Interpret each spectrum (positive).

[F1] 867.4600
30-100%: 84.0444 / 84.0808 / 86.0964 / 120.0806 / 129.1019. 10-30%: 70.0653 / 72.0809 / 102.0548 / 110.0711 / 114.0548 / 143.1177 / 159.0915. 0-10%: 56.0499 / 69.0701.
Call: Low-mass fragments fit 159.0915 C10H11N2+, 143.1177 C7H15N2O+, 129.1019 C6H13N2O+, 120.0806 C8H10N+, 114.0548 C5H8NO2+, 110.0711 C5H8N3+, 102.0548 C4H8NO2+, 86.0964 C5H12N+, 84.0808 C5H10N+, 84.0444 C4H6NO+, 72.0809 C4H10N+, 70.0653 C4H8N+, 69.0701 C5H9+, 56.0499 C3H6N+. RT 4.3 min.

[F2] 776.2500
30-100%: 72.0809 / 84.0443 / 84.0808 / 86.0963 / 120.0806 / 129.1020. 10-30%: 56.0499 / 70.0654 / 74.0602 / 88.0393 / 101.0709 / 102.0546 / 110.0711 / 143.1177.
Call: Low-mass fragments fit 143.1177 C7H15N2O+, 129.1020 C6H13N2O+, 120.0806 C8H10N+, 110.0711 C5H8N3+, 102.0546 C4H8NO2+, 101.0709 C4H9N2O+, 88.0393 C3H6NO2+, 86.0963 C5H12N+, 84.0808 C5H10N+, 84.0443 C4H6NO+, 74.0602 C3H8NO+, 72.0809 C4H10N+, 70.0654 C4H8N+, 56.0499 C3H6N+. RT 4.3 min.

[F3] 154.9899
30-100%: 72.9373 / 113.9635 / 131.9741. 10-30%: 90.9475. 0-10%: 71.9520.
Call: Reads as inorganic or metal-containing ion. RT 4.2 min.

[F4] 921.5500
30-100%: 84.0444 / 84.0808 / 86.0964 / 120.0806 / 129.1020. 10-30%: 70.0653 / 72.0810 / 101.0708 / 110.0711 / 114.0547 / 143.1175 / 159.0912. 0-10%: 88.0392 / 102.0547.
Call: Low-mass fragments fit 159.0912 C10H11N2+, 129.1020 C6H13N2O+, 120.0806 C8H10N+, 114.0547 C5H8NO2+, 110.0711 C5H8N3+, 102.0547 C4H8NO2+, 101.0708 C4H9N2O+, 88.0392 C3H6NO2+, 86.0964 C5H12N+, 84.0808 C5H10N+, 84.0444 C4H6NO+, 72.0810 C4H10N+, 70.0653 C4H8N+. RT 4.2 min.

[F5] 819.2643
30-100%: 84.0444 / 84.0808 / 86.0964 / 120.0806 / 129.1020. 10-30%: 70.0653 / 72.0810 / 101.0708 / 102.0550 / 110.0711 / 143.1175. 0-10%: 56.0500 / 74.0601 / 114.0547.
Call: Low-mass fragments fit 143.1175 C7H15N2O+, 129.1020 C6H13N2O+, 120.0806 C8H10N+, 114.0547 C5H8NO2+, 110.0711 C5H8N3+, 102.0550 C4H8NO2+, 101.0708 C4H9N2O+, 86.0964 C5H12N+, 84.0808 C5H10N+, 84.0444 C4H6NO+, 74.0601 C3H8NO+, 72.0810 C4H10N+, 70.0653 C4H8N+, 56.0500 C3H6N+. RT 4.3 min.

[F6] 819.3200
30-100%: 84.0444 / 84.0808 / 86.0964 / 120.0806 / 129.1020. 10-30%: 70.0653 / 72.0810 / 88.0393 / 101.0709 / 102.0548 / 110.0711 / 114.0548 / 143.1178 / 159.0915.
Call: Low-mass fragments fit 159.0915 C10H11N2+, 143.1178 C7H15N2O+, 129.1020 C6H13N2O+, 120.0806 C8H10N+, 114.0548 C5H8NO2+, 110.0711 C5H8N3+, 102.0548 C4H8NO2+, 101.0709 C4H9N2O+, 88.0393 C3H6NO2+, 86.0964 C5H12N+, 84.0808 C5H10N+, 84.0444 C4H6NO+, 72.0810 C4H10N+, 70.0653 C4H8N+. RT 4.2 min.

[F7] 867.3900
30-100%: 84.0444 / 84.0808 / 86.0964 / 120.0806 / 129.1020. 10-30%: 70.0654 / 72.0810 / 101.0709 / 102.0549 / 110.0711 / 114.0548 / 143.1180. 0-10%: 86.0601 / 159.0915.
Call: Low-mass fragments fit 159.0915 C10H11N2+, 143.1180 C7H15N2O+, 129.1020 C6H13N2O+, 120.0806 C8H10N+, 114.0548 C5H8NO2+, 110.0711 C5H8N3+, 102.0549 C4H8NO2+, 101.0709 C4H9N2O+, 86.0964 C5H12N+, 86.0601 C4H8NO+, 84.0808 C5H10N+, 84.0444 C4H6NO+, 72.0810 C4H10N+, 70.0654 C4H8N+. RT 4.3 min.

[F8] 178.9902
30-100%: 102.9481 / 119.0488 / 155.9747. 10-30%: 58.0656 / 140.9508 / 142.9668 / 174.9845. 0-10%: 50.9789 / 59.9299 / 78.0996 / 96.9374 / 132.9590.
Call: Reads as inorganic or metal-containing ion. RT 4.1 min.

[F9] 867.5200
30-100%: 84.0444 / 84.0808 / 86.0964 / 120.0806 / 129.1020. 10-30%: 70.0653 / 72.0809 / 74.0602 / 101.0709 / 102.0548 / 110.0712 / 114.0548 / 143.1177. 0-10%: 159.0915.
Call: Low-mass fragments fit 159.0915 C10H11N2+, 143.1177 C7H15N2O+, 129.1020 C6H13N2O+, 120.0806 C8H10N+, 114.0548 C5H8NO2+, 110.0712 C5H8N3+, 102.0548 C4H8NO2+, 101.0709 C4H9N2O+, 86.0964 C5H12N+, 84.0808 C5H10N+, 84.0444 C4H6NO+, 74.0602 C3H8NO+, 72.0809 C4H10N+, 70.0653 C4H8N+. RT 4.3 min.

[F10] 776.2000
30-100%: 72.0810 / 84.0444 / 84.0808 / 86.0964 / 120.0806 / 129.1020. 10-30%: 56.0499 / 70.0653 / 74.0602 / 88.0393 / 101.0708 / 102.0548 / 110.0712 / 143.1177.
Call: Low-mass fragments fit 143.1177 C7H15N2O+, 129.1020 C6H13N2O+, 120.0806 C8H10N+, 110.0712 C5H8N3+, 102.0548 C4H8NO2+, 101.0708 C4H9N2O+, 88.0393 C3H6NO2+, 86.0964 C5H12N+, 84.0808 C5H10N+, 84.0444 C4H6NO+, 74.0602 C3H8NO+, 72.0810 C4H10N+, 70.0653 C4H8N+, 56.0499 C3H6N+. RT 4.1 min.

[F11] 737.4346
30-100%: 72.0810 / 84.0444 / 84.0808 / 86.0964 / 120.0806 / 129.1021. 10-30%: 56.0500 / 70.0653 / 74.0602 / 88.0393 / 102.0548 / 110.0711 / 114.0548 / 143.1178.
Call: Low-mass fragments fit 143.1178 C7H15N2O+, 129.1021 C6H13N2O+, 120.0806 C8H10N+, 114.0548 C5H8NO2+, 110.0711 C5H8N3+, 102.0548 C4H8NO2+, 88.0393 C3H6NO2+, 86.0964 C5H12N+, 84.0808 C5H10N+, 84.0444 C4H6NO+, 74.0602 C3H8NO+, 72.0810 C4H10N+, 70.0653 C4H8N+, 56.0500 C3H6N+. RT 4.2 min.

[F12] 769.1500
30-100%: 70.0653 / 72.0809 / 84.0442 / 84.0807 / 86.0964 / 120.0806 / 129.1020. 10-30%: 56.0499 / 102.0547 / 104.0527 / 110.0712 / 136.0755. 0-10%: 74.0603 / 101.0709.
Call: Low-mass fragments fit 136.0755 C8H10NO+, 129.1020 C6H13N2O+, 120.0806 C8H10N+, 110.0712 C5H8N3+, 102.0547 C4H8NO2+, 101.0709 C4H9N2O+, 86.0964 C5H12N+, 84.0807 C5H10N+, 84.0442 C4H6NO+, 74.0603 C3H8NO+, 72.0809 C4H10N+, 70.0653 C4H8N+, 56.0499 C3H6N+. RT 4.2 min.

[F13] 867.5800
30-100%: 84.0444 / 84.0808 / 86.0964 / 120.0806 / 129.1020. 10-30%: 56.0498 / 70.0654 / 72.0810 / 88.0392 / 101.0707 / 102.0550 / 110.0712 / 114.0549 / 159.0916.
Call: Low-mass fragments fit 159.0916 C10H11N2+, 129.1020 C6H13N2O+, 120.0806 C8H10N+, 114.0549 C5H8NO2+, 110.0712 C5H8N3+, 102.0550 C4H8NO2+, 101.0707 C4H9N2O+, 88.0392 C3H6NO2+, 86.0964 C5H12N+, 84.0808 C5H10N+, 84.0444 C4H6NO+, 72.0810 C4H10N+, 70.0654 C4H8N+, 56.0498 C3H6N+. RT 4.3 min.

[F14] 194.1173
30-100%: 135.0438 [C8H7O2+] / 194.1173 [C11H16NO2+ precursor]. 10-30%: 58.0655 [C3H8N+]. 0-10%: 107.0489 [C7H7O+].
Call: Tentatively (4-carboxyphenyl)methyl-trimethylazanium, C[N+](C)(C)Cc1ccc(C(=O)O)cc1 (C11H16NO2, [M]+). RT 4.2 min.
Structure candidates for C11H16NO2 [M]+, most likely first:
- (4-carboxyphenyl)methyl-trimethylazanium, C[N+](C)(C)Cc1ccc(C(=O)O)cc1 58%
- (3-carboxyphenyl)methyl-trimethylazanium, C[N+](C)(C)Cc1cccc(C(=O)O)c1 6%
- not listed 36%

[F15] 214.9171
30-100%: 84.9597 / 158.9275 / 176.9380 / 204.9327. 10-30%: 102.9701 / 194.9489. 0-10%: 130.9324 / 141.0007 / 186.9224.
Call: Reads as inorganic or metal-containing ion. RT 4.0 min.

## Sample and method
Organism: Mus musculus
Instrument: Q Exactive
Preparation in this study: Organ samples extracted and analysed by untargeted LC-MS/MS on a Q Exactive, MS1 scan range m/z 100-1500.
Sex: female
Material: trachea
Title: ABX 3D Mouse Plates 22-28
